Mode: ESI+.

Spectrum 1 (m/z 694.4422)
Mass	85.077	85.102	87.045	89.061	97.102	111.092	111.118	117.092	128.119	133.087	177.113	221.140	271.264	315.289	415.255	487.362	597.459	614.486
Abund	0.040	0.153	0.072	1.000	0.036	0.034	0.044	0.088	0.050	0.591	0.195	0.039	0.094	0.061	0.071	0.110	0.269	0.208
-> Tentatively CCCCCCCCCCCCCOCCOCCOCCOCCOCCOCCOCCOCCOCCOS(=O)(=O)O or a related isomer (C31H64O13S, [M+NH4]+). Retention 579 s.
Peaks:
  m/z 597.459 C31H65O10+ loss of H3NO3S
  m/z 415.255 C18H39O10+
  m/z 271.264 C17H35O2+
  m/z 177.113 C8H17O4+
  m/z 133.087 C6H13O3+
  m/z 117.092 C6H13O2+
  m/z 111.118 C8H15+
  m/z 89.061 C4H9O2+
  m/z 87.045 C4H7O2+
  m/z 85.102 C6H13+
Possible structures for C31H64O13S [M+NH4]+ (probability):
  CCCCCCCCCCCCCOCCOCCOCCOCCOCCOCCOCCOCCOCCOS(=O)(=O)O: 35%
  none of these: 65%

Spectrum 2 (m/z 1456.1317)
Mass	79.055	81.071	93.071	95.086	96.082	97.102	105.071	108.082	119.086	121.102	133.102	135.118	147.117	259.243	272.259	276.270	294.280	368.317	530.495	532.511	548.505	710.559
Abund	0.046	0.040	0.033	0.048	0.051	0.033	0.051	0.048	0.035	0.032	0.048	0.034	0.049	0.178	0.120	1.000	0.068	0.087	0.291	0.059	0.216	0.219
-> Probably HexCer 35:2;O3, C41H77NO9, as [2M+H]+. Another ion of the same compound would help confirm this. Retention 556 s.
Peaks:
  m/z 368.317 C22H42NO3+
  m/z 294.280 C19H36NO+
  m/z 276.270 C19H34N+
  m/z 272.259 C16H34NO2+
  m/z 259.243 C19H31+
  m/z 147.117 C11H15+
  m/z 133.102 C10H13+
  m/z 108.082 C7H10N+
  m/z 105.071 C8H9+
  m/z 96.082 C6H10N+
  m/z 95.086 C7H11+
  m/z 79.055 C6H7+

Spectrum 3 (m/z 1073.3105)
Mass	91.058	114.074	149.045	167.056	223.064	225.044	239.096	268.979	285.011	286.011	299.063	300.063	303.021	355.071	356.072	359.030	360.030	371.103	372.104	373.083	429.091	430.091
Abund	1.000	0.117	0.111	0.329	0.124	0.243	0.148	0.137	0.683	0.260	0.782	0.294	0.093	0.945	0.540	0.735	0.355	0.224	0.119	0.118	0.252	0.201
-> Reads as siloxane background ion. Retention 553 s.

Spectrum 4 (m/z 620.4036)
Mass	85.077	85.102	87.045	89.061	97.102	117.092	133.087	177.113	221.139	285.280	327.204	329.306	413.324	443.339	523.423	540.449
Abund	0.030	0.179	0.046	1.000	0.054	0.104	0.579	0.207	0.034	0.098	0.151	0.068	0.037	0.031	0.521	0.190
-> [M+NH4]+ of C28H58O11S; probably CCCCCCCCCCCCCCOCCOCCOCCOCCOCCOCCOCCOS(=O)(=O)O or a near isomer. Class: Organic sulfuric acids and derivatives. Retention 564 s.
Peaks:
  m/z 523.423 C28H59O8+ loss of H3NO3S
  m/z 329.306 C20H41O3+
  m/z 327.204 C14H31O8+
  m/z 285.280 C18H37O2+
  m/z 177.113 C8H17O4+
  m/z 133.087 C6H13O3+
  m/z 117.092 C6H13O2+
  m/z 97.102 C7H13+
  m/z 89.061 C4H9O2+
  m/z 87.045 C4H7O2+
  m/z 85.102 C6H13+
Possible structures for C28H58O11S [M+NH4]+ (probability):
  CCCCCCCCCCCCCCOCCOCCOCCOCCOCCOCCOCCOS(=O)(=O)O: 72%
  none of these: 28%

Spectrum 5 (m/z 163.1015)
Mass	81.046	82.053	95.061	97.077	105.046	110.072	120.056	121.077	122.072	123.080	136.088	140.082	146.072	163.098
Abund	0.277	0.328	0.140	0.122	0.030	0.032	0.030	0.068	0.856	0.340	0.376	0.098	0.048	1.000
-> No formula scored well. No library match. Retention 581 s.

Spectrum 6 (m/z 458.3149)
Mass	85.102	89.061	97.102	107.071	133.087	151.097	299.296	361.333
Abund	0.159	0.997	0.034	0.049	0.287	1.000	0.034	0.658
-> [M+NH4]+ of C21H44O7S; probably 2-[2-(2-pentadecoxyethoxy)ethoxy]ethyl hydrogen sulfate, CCCCCCCCCCCCCCCOCCOCCOCCOS(=O)(=O)O or a near isomer. Class: Organic sulfuric acids and derivatives. Retention 572 s.
Peaks:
  m/z 361.333 C21H45O4+ loss of H3NO3S
  m/z 151.097 C6H15O4+
  m/z 133.087 C6H13O3+
  m/z 107.071 C4H11O3+
  m/z 89.061 C4H9O2+
  m/z 85.102 C6H13+
Possible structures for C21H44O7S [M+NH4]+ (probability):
  2-[2-(2-pentadecoxyethoxy)ethoxy]ethyl hydrogen sulfate, CCCCCCCCCCCCCCCOCCOCCOCCOS(=O)(=O)O: 71%
  none of these: 29%

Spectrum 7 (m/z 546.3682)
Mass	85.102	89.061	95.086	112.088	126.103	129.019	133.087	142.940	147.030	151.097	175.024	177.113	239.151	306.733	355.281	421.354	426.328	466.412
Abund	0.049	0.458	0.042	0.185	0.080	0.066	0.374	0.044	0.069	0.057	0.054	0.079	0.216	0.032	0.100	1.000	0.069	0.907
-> Neutral losses: SO3 to 466.412. By mass alone: 151.097 C6H15O4+, 147.030 C5H7O5+, 133.087 C6H13O3+, 129.019 C5H5O4+, 126.103 C6H12N3+, 112.088 C5H10N3+, 89.061 C4H9O2+. Possible markers: 133.087 (polyethylene glycol unit), 89.061 (polyethylene glycol unit). No formula scored well. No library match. Retention 547 s.

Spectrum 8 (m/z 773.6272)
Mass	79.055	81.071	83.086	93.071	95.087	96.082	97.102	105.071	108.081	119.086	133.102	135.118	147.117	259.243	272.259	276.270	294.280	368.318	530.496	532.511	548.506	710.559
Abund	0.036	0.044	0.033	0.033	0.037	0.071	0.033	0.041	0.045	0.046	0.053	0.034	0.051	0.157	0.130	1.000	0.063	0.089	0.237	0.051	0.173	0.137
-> By mass alone: 147.117 C11H15+, 133.102 C10H13+, 96.082 C6H10N+. No formula scored well. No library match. Retention 558 s.

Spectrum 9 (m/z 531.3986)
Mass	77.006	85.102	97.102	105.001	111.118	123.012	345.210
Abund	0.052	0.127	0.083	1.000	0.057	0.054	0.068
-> By mass alone: 111.118 C8H15+, 97.102 C7H13+, 85.102 C6H13+. No formula scored well. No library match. Retention 564 s.

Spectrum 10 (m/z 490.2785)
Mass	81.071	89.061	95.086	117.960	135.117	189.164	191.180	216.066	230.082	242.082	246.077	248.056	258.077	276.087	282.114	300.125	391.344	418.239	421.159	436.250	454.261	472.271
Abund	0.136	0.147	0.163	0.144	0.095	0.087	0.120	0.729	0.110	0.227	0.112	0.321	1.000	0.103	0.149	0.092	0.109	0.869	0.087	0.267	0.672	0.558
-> By mass alone: 135.117 C10H15+, 95.086 C7H11+, 89.061 C4H9O2+, 81.071 C6H9+. No formula scored well. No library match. Retention 563 s.

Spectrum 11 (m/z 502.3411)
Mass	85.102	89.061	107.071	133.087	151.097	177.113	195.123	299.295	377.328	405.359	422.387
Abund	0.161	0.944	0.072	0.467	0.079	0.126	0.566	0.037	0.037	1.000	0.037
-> Tentatively CCCCCCCCCCCCCCCOCCOCCOCCOCCOS(=O)(=O)O or a related isomer (C23H48O8S, [M+NH4]+). Class: Organic sulfuric acids and derivatives. Retention 577 s.
Peaks:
  m/z 405.359 C23H49O5+ loss of H3NO3S
  m/z 195.123 C8H19O5+
  m/z 177.113 C8H17O4+
  m/z 151.097 C6H15O4+
  m/z 133.087 C6H13O3+
  m/z 107.071 C4H11O3+
  m/z 89.061 C4H9O2+
  m/z 85.102 C6H13+
Possible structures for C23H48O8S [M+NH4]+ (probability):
  CCCCCCCCCCCCCCCOCCOCCOCCOCCOS(=O)(=O)O: 64%
  none of these: 36%

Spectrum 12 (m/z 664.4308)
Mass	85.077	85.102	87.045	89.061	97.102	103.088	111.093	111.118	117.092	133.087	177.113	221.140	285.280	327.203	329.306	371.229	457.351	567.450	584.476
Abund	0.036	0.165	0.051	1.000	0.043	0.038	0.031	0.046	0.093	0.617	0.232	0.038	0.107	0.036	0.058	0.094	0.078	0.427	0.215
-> Tentatively CCCCCCCCCCCCCCOCCOCCOCCOCCOCCOCCOCCOCCOS(=O)(=O)O or a related isomer (C30H62O12S, [M+NH4]+). Class: Organic sulfuric acids and derivatives. Retention 566 s.
Peaks:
  m/z 567.450 C30H63O9+ loss of H3NO3S
  m/z 371.229 C16H35O9+
  m/z 329.306 C20H41O3+
  m/z 285.280 C18H37O2+
  m/z 177.113 C8H17O4+
  m/z 133.087 C6H13O3+
  m/z 117.092 C6H13O2+
  m/z 111.118 C8H15+
  m/z 97.102 C7H13+
  m/z 89.061 C4H9O2+
  m/z 87.045 C4H7O2+
  m/z 85.102 C6H13+
Possible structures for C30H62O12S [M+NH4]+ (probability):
  CCCCCCCCCCCCCCOCCOCCOCCOCCOCCOCCOCCOCCOS(=O)(=O)O: 69%
  none of these: 31%

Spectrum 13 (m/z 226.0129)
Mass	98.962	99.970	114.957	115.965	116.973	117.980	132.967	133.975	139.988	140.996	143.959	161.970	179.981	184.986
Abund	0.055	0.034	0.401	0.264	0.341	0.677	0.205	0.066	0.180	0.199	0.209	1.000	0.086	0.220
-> Reads as inorganic or metal-containing ion. Retention 553 s.

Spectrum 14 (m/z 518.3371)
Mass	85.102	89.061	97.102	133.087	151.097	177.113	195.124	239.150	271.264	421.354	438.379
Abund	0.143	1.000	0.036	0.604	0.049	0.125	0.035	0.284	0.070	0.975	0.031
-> [M+NH4]+ of C23H48O9S; probably CCCCCCCCCCCCCOCCOCCOCCOCCOCCOS(=O)(=O)O or a near isomer. Class: Organic sulfuric acids and derivatives. Retention 576 s.
Peaks:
  m/z 421.354 C23H49O6+ loss of H3NO3S
  m/z 271.264 C17H35O2+
  m/z 239.150 C10H23O6+
  m/z 177.113 C8H17O4+
  m/z 151.097 C6H15O4+
  m/z 133.087 C6H13O3+
  m/z 89.061 C4H9O2+
  m/z 85.102 C6H13+
Possible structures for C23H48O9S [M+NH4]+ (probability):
  CCCCCCCCCCCCCOCCOCCOCCOCCOCCOS(=O)(=O)O: 70%
  none of these: 30%

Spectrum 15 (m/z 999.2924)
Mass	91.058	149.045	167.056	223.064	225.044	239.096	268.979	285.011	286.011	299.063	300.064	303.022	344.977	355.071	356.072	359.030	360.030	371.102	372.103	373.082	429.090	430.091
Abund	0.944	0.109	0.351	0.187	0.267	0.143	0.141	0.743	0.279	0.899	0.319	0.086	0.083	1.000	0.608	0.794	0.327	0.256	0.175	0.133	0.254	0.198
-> Reads as siloxane background ion. Retention 576 s.

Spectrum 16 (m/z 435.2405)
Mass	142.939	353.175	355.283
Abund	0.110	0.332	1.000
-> [M+Na]+ of C19H40O7S; probably 2-[2-(2-tridecoxyethoxy)ethoxy]ethyl hydrogen sulfate, CCCCCCCCCCCCCOCCOCCOCCOS(=O)(=O)O or a near isomer. Retention 550 s.
Peaks:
  m/z 355.283 C19H40NaO4+ loss of SO3
Possible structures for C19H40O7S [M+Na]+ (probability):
  2-[2-(2-tridecoxyethoxy)ethoxy]ethyl hydrogen sulfate, CCCCCCCCCCCCCOCCOCCOCCOS(=O)(=O)O: 71%
  none of these: 29%

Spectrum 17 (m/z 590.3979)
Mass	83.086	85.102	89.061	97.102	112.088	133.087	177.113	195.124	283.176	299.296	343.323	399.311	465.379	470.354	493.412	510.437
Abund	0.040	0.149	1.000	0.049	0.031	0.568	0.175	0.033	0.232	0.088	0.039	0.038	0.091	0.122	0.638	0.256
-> Best ion formula, uncertain: C27H60NO10S+. Retention 582 s.
Peaks:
  m/z 493.412 C27H57O7+ loss of H3NO3S
  m/z 299.296 C19H39O2+
  m/z 283.176 C12H27O7+
  m/z 177.113 C8H17O4+
  m/z 133.087 C6H13O3+
  m/z 97.102 C7H13+
  m/z 89.061 C4H9O2+
  m/z 85.102 C6H13+
  m/z 83.086 C6H11+
Possible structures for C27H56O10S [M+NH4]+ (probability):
  CCCCCCCCCCCCCCCOCCOCCOCCOCCOCCOCCOS(=O)(=O)O: 49%
  none of these: 51%

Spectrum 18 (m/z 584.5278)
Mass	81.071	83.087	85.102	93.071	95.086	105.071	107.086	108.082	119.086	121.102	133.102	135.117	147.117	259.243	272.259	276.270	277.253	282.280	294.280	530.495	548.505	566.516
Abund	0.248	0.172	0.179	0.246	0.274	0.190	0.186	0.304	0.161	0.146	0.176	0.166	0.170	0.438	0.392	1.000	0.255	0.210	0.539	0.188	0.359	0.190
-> Tentatively the lipid Cer 35:1;O4 (C35H69NO5, [M+H]+). Retention 545 s.
Peaks:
  m/z 566.516 C35H68NO4+ loss of H2O
  m/z 548.505 C35H66NO3+ loss of 2 H2O
  m/z 530.495 C35H64NO2+ loss of 3 H2O
  m/z 294.280 C19H36NO+
  m/z 282.280 C18H36NO+
  m/z 277.253 C19H33O+
  m/z 276.270 C19H34N+
  m/z 272.259 C16H34NO2+
  m/z 259.243 C19H31+
  m/z 147.117 C11H15+
  m/z 135.117 C10H15+
  m/z 133.102 C10H13+
  m/z 121.102 C9H13+
  m/z 119.086 C9H11+
  m/z 108.082 C7H10N+
  m/z 107.086 C8H11+
  m/z 105.071 C8H9+
  m/z 95.086 C7H11+
  m/z 93.071 C7H9+
  m/z 85.102 C6H13+
  m/z 83.087 C6H11+
  m/z 81.071 C6H9+

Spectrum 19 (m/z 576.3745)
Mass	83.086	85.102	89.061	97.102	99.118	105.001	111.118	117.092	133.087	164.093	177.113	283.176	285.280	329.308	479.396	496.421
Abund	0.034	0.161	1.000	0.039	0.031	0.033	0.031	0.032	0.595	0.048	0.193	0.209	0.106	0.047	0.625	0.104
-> By mass alone: 133.087 C6H13O3+, 89.061 C4H9O2+, 85.102 C6H13+. Possible markers: 133.087 (polyethylene glycol unit), 89.061 (polyethylene glycol unit). Ranked ion formulas (unconfirmed): C27H55NNaO10+ (87% of fragment height). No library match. Retention 562 s.

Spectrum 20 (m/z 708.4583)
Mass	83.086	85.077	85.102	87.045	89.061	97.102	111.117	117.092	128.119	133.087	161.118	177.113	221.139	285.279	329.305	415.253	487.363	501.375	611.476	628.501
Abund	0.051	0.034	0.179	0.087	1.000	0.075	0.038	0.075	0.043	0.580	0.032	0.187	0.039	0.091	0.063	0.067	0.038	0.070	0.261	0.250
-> Likely formula C32H66O13S ([M+NH4]+, ion C32H70NO13S+). Class: Organic sulfuric acids and derivatives. Retention 579 s.
Peaks:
  m/z 611.476 C32H67O10+ loss of H3NO3S
  m/z 285.279 C18H37O2+
  m/z 177.113 C8H17O4+
  m/z 133.087 C6H13O3+
  m/z 117.092 C6H13O2+
  m/z 97.102 C7H13+
  m/z 89.061 C4H9O2+
  m/z 87.045 C4H7O2+
  m/z 85.102 C6H13+
  m/z 83.086 C6H11+
Possible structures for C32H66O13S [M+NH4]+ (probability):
  CCCCCCCCCCCCCCOCCOCCOCCOCCOCCOCCOCCOCCOCCOS(=O)(=O)O: 50%
  none of these: 50%

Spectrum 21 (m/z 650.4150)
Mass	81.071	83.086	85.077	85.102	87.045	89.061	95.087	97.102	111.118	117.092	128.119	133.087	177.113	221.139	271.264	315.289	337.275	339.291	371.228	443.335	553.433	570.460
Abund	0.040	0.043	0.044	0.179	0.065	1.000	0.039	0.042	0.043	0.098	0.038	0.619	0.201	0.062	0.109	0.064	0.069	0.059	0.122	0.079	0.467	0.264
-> Tentatively CCCCCCCCCCCCCOCCOCCOCCOCCOCCOCCOCCOCCOS(=O)(=O)O or a related isomer (C29H60O12S, [M+NH4]+). Class: Organic sulfuric acids and derivatives. Retention 549 s.
Peaks:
  m/z 553.433 C29H61O9+ loss of H3NO3S
  m/z 339.291 C21H39O3+
  m/z 337.275 C21H37O3+
  m/z 271.264 C17H35O2+
  m/z 221.139 C10H21O5+
  m/z 177.113 C8H17O4+
  m/z 133.087 C6H13O3+
  m/z 117.092 C6H13O2+
  m/z 111.118 C8H15+
  m/z 97.102 C7H13+
  m/z 89.061 C4H9O2+
  m/z 87.045 C4H7O2+
  m/z 85.102 C6H13+
  m/z 83.086 C6H11+
  m/z 81.071 C6H9+
Possible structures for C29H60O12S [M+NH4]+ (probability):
  CCCCCCCCCCCCCOCCOCCOCCOCCOCCOCCOCCOCCOS(=O)(=O)O: 40%
  none of these: 60%

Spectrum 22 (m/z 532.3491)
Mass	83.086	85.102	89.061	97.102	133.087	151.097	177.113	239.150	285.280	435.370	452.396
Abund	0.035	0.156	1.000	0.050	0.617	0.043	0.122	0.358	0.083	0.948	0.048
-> By mass alone: 133.087 C6H13O3+, 89.061 C4H9O2+, 85.102 C6H13+. Possible markers: 133.087 (polyethylene glycol unit), 89.061 (polyethylene glycol unit). No formula scored well. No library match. Retention 559 s.

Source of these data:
Organisms in the study include: Epicoccum, Bacillus
Mass spectrometer: Q Exactive
Preparation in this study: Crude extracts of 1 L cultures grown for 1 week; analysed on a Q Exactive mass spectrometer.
Time: 1 week
Setting: light
Material: crude extract of culture
Project: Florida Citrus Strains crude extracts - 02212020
Keywords: citrus
Repository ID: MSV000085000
